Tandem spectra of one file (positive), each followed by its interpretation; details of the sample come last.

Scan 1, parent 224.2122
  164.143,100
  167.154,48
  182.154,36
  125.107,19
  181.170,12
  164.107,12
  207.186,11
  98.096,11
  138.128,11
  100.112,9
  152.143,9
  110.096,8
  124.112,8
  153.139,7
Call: C13H26N3+; most likely C13H25N3 as [M+H]+. No structure assigned. Estimated probability 0.87. Retention 5357 s.
Annotated peaks: 98.096 C6H12N+; 100.112 C6H14N+; 110.096 C7H12N+; 124.112 C8H14N+; 125.107 C7H13N2+ (loss of C6H13N); 138.128 C9H16N+ (loss of C4H10N2); 152.143 C10H18N+ (loss of C3H8N2); 153.139 C9H17N2+ (loss of C4H9N); 164.143 C11H18N+ (loss of C2H8N2); 167.154 C10H19N2+ (loss of C3H7N); 181.170 C11H21N2+ (loss of C2H5N); 207.186 C13H23N2+ (loss of NH3)
Structure candidates for C13H25N3 [M+H]+, most likely first: CC(C)C1N2CC3(C)CN1CC(C)(C2)C3N 11%; something else 89%

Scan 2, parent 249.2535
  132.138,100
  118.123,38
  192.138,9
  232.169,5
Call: Fragments with one fitting formula: 132.138 C7H18NO+, 118.123 C6H16NO+. No confident formula. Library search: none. Retention 5350 s.

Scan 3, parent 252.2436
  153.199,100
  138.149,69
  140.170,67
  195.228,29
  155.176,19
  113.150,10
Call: Composition C15H30N3+; not identified further. This scan alone may not settle the call. Much of the strong signal is not assigned to this ion. Retention 5344 s.

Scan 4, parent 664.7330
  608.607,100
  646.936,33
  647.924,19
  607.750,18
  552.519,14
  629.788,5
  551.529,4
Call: Likely inorganic or metal-containing ion. This scan alone may not settle the call. Estimated probability 0.75. Retention 5357 s.

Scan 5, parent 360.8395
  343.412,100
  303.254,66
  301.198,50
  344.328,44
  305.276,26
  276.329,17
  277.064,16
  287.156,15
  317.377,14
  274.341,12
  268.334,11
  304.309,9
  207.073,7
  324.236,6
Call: Likely inorganic or metal-containing ion. This scan alone may not settle the call. Estimated probability 0.78. Retention 5346 s.

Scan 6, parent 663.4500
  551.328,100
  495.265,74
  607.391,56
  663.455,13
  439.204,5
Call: Likely Tris(2,4-di-tert-butylphenyl)phosphate, CC(C)(C)c1ccc(OP(=O)(Oc2ccc(C(C)(C)C)cc2C(C)(C)C)Oc2ccc(C(C)(C)C)cc2C(C)(C)C)c(C(C)(C)C)c1 (C42H63O4P, [M+H]+). Likely class: Organic phosphoric acids and derivatives. Estimated probability 0.80. Retention 5359 s.
Annotated peaks: 439.204 C26H32O4P+; 495.265 C30H40O4P+; 551.328 C34H48O4P+; 607.391 C38H56O4P+ (loss of C4H8); 663.455 C42H64O4P+ precursor
Structure candidates for C42H63O4P [M+H]+, most likely first: Tris(2,4-di-tert-butylphenyl)phosphate, CC(C)(C)c1ccc(OP(=O)(Oc2ccc(C(C)(C)C)cc2C(C)(C)C)Oc2ccc(C(C)(C)C)cc2C(C)(C)C)c(C(C)(C)C)c1 80%; tris(3,5-ditert-butylphenyl) phosphate, CC(C)(C)c1cc(OP(=O)(Oc2cc(C(C)(C)C)cc(C(C)(C)C)c2)Oc2cc(C(C)(C)C)cc(C(C)(C)C)c2)cc(C(C)(C)C)c1 4%; something else 16%

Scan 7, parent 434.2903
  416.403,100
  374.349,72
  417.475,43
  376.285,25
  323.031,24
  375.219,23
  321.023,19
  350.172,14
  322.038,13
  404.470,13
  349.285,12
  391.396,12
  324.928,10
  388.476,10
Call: Ion formula probably C25H40NO5+. Much of the strong signal is not assigned to this ion. Retention 5355 s.

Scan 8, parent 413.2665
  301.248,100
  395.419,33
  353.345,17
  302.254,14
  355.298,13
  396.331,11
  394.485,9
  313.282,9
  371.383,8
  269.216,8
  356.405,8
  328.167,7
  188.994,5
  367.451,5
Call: Ion formula probably C24H38NaO4+. This scan alone may not settle the call. Retention 5359 s.

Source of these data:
Source: Homo sapiens
Mass spectrometer: LTQ Orbitrap Velos
Method: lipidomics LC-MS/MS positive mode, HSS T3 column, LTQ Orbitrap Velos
Treatment: icMERS-CoV infection
Material: primary human airway epithelial cells
Time: 24 h
Study: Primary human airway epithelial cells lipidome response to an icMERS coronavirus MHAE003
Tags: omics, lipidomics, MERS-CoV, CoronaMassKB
